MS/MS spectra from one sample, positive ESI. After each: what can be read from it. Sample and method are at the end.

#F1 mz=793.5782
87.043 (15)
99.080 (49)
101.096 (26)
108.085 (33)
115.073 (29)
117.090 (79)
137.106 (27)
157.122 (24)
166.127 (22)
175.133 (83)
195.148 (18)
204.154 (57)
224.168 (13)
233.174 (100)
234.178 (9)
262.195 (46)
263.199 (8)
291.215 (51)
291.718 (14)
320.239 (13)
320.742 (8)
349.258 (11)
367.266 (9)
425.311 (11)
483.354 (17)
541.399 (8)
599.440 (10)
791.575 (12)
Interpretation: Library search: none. Formula: undetermined. By mass alone: 137.106 C8H13N2+, 101.096 C6H13O+, 99.080 C6H11O+. RT = 508 s

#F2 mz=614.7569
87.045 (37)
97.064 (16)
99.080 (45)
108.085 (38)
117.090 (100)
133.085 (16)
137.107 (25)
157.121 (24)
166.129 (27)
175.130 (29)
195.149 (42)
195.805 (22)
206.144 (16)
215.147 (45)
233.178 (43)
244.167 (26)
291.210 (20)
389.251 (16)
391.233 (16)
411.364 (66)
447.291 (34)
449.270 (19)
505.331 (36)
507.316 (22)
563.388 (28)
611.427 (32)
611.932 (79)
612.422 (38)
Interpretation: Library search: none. Formula: undetermined. By mass alone: 137.107 C8H13N2+, 99.080 C6H11O+. RT = 508 s

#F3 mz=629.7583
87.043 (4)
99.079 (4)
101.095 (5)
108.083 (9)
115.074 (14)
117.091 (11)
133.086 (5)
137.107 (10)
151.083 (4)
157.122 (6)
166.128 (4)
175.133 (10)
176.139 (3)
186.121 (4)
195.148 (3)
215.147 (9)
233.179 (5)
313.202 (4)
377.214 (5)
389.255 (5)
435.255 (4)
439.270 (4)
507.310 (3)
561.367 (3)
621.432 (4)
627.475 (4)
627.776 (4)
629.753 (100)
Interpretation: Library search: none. Formula: undetermined. By mass alone: 157.122 C9H17O2+, 137.107 C8H13N2+, 117.091 C6H13O2+. RT = 508 s

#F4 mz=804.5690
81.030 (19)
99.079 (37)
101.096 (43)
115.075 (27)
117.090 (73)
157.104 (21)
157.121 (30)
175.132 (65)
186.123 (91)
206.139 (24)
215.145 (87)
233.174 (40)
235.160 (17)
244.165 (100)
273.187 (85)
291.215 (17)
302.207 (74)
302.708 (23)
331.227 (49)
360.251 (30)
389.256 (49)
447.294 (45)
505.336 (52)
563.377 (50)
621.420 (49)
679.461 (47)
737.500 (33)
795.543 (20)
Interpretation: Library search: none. Formula: undetermined. By mass alone: 115.075 C6H11O2+, 101.096 C6H13O+. RT = 509 s

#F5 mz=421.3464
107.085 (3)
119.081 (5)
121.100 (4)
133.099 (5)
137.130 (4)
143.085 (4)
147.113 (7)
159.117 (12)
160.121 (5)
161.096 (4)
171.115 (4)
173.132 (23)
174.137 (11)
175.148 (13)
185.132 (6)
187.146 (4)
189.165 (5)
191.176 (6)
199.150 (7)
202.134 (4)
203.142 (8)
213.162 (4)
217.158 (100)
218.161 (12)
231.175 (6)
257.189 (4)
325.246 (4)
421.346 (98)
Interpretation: Tentative composition C30H45O+. A better scan would help confirm this. (p = 0.80). RT = 509 s

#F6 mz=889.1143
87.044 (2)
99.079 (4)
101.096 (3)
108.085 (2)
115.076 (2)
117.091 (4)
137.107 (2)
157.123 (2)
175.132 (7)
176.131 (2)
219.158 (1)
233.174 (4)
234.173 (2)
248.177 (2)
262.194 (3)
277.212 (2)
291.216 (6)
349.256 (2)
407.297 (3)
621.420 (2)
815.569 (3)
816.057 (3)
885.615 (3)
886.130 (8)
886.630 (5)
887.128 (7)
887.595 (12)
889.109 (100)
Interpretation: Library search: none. Formula: undetermined. By mass alone: 137.107 C8H13N2+, 117.091 C6H13O2+, 101.096 C6H13O+. RT = 510 s

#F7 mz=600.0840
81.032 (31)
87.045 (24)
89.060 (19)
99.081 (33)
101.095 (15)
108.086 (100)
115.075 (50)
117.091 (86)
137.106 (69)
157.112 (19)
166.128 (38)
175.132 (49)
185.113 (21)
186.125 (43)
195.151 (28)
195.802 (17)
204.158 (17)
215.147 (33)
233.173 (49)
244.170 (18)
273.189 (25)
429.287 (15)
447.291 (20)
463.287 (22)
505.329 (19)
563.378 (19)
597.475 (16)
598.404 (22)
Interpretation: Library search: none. Formula: undetermined. By mass alone: 137.106 C8H13N2+, 117.091 C6H13O2+, 115.075 C6H11O2+. RT = 510 s

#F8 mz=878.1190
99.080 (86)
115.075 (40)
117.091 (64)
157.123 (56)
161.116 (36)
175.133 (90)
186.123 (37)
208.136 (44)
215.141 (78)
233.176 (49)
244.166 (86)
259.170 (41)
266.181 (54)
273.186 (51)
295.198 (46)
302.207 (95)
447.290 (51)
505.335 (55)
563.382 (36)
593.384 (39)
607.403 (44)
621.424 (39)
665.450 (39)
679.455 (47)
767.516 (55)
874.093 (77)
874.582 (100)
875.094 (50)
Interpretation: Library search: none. Formula: undetermined. By mass alone: 117.091 C6H13O2+, 115.075 C6H11O2+, 99.080 C6H11O+. RT = 510 s
